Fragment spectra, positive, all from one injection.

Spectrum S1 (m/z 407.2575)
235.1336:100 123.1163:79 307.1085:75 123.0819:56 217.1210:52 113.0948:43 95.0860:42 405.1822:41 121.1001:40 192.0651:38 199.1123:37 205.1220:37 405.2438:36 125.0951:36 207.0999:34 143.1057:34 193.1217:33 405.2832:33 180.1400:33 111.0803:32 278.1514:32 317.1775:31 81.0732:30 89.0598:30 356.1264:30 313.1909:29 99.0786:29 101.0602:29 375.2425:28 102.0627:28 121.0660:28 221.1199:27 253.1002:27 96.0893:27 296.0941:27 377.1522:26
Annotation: Small ions: 121.0660 C8H9O+, 95.0860 C7H11+, 89.0598 C4H9O2+. Observed at 2135 s.

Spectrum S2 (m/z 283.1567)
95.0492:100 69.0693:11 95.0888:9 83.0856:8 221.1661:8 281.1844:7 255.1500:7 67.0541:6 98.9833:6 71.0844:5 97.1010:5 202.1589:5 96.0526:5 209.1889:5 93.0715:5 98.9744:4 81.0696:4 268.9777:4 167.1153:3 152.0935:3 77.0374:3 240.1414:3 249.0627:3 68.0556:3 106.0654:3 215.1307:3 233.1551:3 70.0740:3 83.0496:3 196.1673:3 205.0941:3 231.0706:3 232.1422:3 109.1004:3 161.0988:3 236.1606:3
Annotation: Ion C15H23O5+, likely [M+H]+ of C15H22O5; structure open. Confidence 0.74. Observed at 2135 s.
Assigned peaks: m/z 67.0541 C5H7+ | m/z 69.0693 C5H9+ | m/z 71.0844 C5H11+ | m/z 81.0696 C6H9+ | m/z 83.0856 C6H11+ | m/z 95.0492 C6H7O+ | m/z 97.1010 C7H13+

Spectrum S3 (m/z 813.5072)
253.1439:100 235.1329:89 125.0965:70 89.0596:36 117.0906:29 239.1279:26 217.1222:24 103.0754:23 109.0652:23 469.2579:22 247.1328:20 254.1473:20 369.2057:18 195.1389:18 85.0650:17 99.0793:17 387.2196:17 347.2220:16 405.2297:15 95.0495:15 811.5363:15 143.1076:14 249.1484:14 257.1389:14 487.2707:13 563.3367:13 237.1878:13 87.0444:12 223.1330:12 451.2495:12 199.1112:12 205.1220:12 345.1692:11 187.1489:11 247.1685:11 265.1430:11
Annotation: Ion C43H73O14+, likely [M+H]+ of C43H72O14; structure open. Confidence 0.75. Observed at 2139 s.
Assigned peaks: m/z 85.0650 C5H9O+ | m/z 87.0444 C4H7O2+ | m/z 89.0596 C4H9O2+ | m/z 95.0495 C6H7O+ | m/z 103.0754 C5H11O2+ | m/z 109.0652 C7H9O+ | m/z 117.0906 C6H13O2+ | m/z 125.0965 C8H13O+ | m/z 143.1076 C8H15O2+ | m/z 187.1489 C14H19+ | m/z 195.1389 C12H19O2+ | m/z 199.1112 C14H15O+ | m/z 205.1220 C13H17O2+ | m/z 217.1222 C14H17O2+ | m/z 223.1330 C13H19O3+ | m/z 235.1329 C14H19O3+ | m/z 239.1279 C13H19O4+ | m/z 247.1328 C15H19O3+ | m/z 247.1685 C16H23O2+ | m/z 249.1484 C15H21O3+ | m/z 253.1439 C14H21O4+ | m/z 257.1389 C13H21O5+ | m/z 265.1430 C15H21O4+ | m/z 345.1692 C20H25O5+ | m/z 347.2220 C21H31O4+ | m/z 369.2057 C23H29O4+ | m/z 387.2196 C23H31O5+ | m/z 405.2297 C23H33O6+

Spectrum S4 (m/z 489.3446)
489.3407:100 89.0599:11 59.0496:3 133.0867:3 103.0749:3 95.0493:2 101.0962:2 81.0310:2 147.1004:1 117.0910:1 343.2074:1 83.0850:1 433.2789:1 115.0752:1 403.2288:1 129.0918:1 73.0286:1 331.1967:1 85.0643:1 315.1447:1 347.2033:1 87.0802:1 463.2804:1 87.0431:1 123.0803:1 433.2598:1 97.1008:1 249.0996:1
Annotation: Small ions: 133.0867 C6H13O3+, 129.0918 C7H13O2+, 89.0599 C4H9O2+, 83.0850 C6H11+, 73.0286 C3H5O2+, 59.0496 C3H7O+. Observed at 2141 s.

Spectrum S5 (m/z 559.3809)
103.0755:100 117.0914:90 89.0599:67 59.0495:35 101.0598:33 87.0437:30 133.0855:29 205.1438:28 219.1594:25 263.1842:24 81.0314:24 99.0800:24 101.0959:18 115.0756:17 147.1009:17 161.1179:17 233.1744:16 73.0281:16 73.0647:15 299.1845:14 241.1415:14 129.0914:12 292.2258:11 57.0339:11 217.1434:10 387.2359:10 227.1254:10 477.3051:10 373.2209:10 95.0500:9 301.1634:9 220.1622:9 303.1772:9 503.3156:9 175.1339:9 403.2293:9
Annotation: Small ions: 161.1179 C8H17O3+, 95.0500 C6H7O+, 89.0599 C4H9O2+, 87.0437 C4H7O2+, 73.0281 C3H5O2+, 59.0495 C3H7O+, 57.0339 C3H5O+. Observed at 2142 s.

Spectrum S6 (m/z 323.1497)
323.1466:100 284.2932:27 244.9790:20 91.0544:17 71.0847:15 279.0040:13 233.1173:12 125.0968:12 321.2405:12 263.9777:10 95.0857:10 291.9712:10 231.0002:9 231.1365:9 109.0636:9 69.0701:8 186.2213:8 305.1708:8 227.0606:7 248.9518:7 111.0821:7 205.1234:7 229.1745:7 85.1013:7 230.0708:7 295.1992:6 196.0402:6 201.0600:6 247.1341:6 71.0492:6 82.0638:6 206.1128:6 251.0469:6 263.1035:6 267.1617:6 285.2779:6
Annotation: Small ions: 125.0968 C8H13O+, 95.0857 C7H11+, 91.0544 C7H7+, 85.1013 C6H13+, 71.0847 C5H11+, 69.0701 C5H9+. Observed at 2145 s.

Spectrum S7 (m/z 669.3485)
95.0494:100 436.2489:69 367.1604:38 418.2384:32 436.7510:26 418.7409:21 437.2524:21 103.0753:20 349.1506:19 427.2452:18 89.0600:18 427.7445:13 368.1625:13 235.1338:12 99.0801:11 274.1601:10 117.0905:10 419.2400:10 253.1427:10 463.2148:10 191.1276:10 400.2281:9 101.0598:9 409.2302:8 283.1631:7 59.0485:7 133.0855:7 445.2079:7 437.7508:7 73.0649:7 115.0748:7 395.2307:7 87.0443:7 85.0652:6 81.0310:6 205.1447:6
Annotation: Small ions: 89.0600 C4H9O2+, 87.0443 C4H7O2+, 59.0485 C3H7O+. Observed at 2154 s.

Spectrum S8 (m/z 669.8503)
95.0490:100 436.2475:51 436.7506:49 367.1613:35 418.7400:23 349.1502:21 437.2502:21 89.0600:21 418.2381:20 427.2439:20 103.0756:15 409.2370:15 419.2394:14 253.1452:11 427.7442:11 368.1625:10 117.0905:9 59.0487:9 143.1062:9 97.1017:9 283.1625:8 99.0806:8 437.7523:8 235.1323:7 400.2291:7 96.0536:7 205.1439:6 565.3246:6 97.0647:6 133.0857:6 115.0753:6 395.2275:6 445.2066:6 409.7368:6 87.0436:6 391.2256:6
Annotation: Small ions: 97.1017 C7H13+, 89.0600 C4H9O2+, 87.0436 C4H7O2+, 59.0487 C3H7O+. Observed at 2155 s.

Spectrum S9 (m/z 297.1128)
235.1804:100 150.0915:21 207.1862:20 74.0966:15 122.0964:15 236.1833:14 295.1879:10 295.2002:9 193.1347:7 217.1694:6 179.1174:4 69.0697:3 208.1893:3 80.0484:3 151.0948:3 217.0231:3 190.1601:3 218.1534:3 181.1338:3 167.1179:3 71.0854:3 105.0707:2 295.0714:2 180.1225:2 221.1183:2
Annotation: Small ions: 122.0964 C8H12N+, 74.0966 C4H12N+. Observed at 2157 s.

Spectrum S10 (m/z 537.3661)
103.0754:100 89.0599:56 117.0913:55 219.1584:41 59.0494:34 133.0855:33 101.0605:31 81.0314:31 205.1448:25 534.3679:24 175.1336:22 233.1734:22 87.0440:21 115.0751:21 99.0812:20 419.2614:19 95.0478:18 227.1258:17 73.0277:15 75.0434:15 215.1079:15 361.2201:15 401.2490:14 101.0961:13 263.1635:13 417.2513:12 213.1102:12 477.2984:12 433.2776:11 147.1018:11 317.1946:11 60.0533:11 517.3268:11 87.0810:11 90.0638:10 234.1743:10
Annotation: Small ions: 101.0605 C5H9O2+, 99.0812 C6H11O+, 89.0599 C4H9O2+, 87.0810 C5H11O+, 87.0440 C4H7O2+, 75.0434 C3H7O2+, 73.0277 C3H5O2+, 59.0494 C3H7O+. Observed at 2159 s.

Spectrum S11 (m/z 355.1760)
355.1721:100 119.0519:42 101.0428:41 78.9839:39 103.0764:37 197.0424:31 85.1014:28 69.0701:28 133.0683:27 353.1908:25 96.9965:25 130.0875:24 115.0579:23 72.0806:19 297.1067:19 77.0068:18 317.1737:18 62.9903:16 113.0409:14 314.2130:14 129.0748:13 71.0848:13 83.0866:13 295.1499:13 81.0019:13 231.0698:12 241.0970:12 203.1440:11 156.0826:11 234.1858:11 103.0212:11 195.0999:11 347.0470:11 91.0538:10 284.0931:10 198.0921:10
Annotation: Precursor loses C2H4O2 to 295.1499. Small ions: 130.0875 C6H12NO2+, 103.0764 C5H11O2+, 91.0538 C7H7+, 85.1014 C6H13+, 83.0866 C6H11+, 72.0806 C4H10N+, 71.0848 C5H11+, 69.0701 C5H9+. Observed at 2160 s.

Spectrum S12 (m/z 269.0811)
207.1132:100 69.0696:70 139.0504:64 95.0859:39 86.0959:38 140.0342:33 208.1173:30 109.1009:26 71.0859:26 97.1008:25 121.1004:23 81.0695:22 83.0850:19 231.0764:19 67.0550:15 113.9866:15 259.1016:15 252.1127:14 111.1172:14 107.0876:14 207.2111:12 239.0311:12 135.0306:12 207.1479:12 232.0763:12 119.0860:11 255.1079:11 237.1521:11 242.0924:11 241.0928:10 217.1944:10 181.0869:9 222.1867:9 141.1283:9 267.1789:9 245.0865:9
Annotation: Small ions: 86.0959 C5H12N+, 83.0850 C6H11+, 81.0695 C6H9+, 71.0859 C5H11+, 69.0696 C5H9+, 67.0550 C5H7+. Observed at 2161 s.

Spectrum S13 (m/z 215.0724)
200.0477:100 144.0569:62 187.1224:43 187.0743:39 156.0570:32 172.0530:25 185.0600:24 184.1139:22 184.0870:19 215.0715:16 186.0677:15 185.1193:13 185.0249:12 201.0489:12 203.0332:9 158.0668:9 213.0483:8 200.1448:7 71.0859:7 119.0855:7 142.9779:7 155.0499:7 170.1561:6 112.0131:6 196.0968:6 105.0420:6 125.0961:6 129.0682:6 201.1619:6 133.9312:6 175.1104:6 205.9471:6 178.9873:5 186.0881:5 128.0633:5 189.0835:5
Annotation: Ion C13H11O3+, likely [M+H]+ of C13H10O3; structure open. Confidence 0.73. Observed at 2164 s.
Assigned peaks: m/z 144.0569 C10H8O+• | m/z 155.0499 C11H7O+ | m/z 156.0570 C11H8O+• | m/z 172.0530 C11H8O2+• | m/z 185.0600 C12H9O2+ | m/z 186.0677 C12H10O2+• | m/z 187.0743 C12H11O2+ | m/z 200.0477 C12H8O3+• | m/z 215.0715 C13H11O3+ (precursor)
Structure candidates for C13H10O3 [M+H]+, most likely first: 6-Methoxy-benzo[de]chromen-3-one, COc1ccc2c3c(cccc13)OCC2=O 0.29 | 7-methoxybenzo[e][1]benzofuran-1-one, COc1ccc2c3c(ccc2c1)OCC3=O 0.05 | COc1c(C)cc2cccc3c2c1OC3=O (in silico) 0.03 | other 0.63

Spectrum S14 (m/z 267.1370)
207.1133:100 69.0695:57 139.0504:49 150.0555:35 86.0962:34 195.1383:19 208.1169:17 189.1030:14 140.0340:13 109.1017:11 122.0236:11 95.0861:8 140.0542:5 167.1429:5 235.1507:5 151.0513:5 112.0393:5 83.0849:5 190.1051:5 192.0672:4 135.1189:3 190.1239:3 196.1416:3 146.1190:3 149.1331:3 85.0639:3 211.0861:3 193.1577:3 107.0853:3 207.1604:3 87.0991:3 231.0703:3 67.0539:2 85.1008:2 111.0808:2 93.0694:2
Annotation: Precursor loses C2H4O2 to 207.1133. Small ions: 109.1017 C8H13+, 95.0861 C7H11+, 86.0962 C5H12N+, 69.0695 C5H9+. Candidate ion formulas, none certain: C13H19N2O4+ 0.48. Observed at 2166 s.

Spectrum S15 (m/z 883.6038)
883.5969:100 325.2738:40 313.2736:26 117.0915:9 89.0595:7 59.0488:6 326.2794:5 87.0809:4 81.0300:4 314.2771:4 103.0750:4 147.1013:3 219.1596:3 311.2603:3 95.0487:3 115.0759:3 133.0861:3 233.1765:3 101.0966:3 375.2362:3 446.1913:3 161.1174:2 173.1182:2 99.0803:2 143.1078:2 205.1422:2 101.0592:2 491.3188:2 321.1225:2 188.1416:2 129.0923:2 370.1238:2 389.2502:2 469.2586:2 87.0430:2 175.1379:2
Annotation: Small ions: 143.1078 C8H15O2+, 115.0759 C6H11O2+, 89.0595 C4H9O2+, 59.0488 C3H7O+. Observed at 2166 s.

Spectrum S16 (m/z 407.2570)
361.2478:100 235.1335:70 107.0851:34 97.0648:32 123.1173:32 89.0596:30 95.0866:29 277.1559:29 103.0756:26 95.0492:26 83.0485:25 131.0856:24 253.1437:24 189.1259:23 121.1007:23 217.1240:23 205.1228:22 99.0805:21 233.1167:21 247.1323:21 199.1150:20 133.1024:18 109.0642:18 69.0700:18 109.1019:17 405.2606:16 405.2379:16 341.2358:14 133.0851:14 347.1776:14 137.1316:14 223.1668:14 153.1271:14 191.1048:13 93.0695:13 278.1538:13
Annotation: Precursor loses CH2O2 to 361.2478. Candidate ion formulas, none certain: C22H35N2O5+ 0.83. The first would be C22H34N2O5 as [M+H]+. Under C22H35N2O5+: fragment formulas: 361.2478 C21H33N2O3+, 278.1538 C19H20NO+, 277.1559 C15H21N2O3+, 253.1437 C14H21O4+, 247.1323 C15H19O3+, 235.1335 C14H19O3+, 233.1167 C14H17O3+, 223.1668 C9H23N2O4+, 217.1240 C14H17O2+, 205.1228 C13H17O2+, 153.1271 C10H17O+, 137.1316 C10H17+, 133.1024 C10H13+, 131.0856 C10H11+, 123.1173 C9H15+, 121.1007 C9H13+, 109.1019 C8H13+, 109.0642 C7H9O+, 107.0851 C8H11+, 103.0756 C5H11O2+, 99.0805 C6H11O+, 97.0648 C6H9O+, 95.0866 C7H11+, 95.0492 C6H7O+, 93.0695 C7H9+, 83.0485 C5H7O+, 69.0700 C5H9+. Observed at 2170 s.

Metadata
Source: Nocardia
Mass spectrometer: maXis
Preparation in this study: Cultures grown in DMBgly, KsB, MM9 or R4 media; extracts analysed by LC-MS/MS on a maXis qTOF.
Strain: IFM0406
Medium: MM9
Dataset: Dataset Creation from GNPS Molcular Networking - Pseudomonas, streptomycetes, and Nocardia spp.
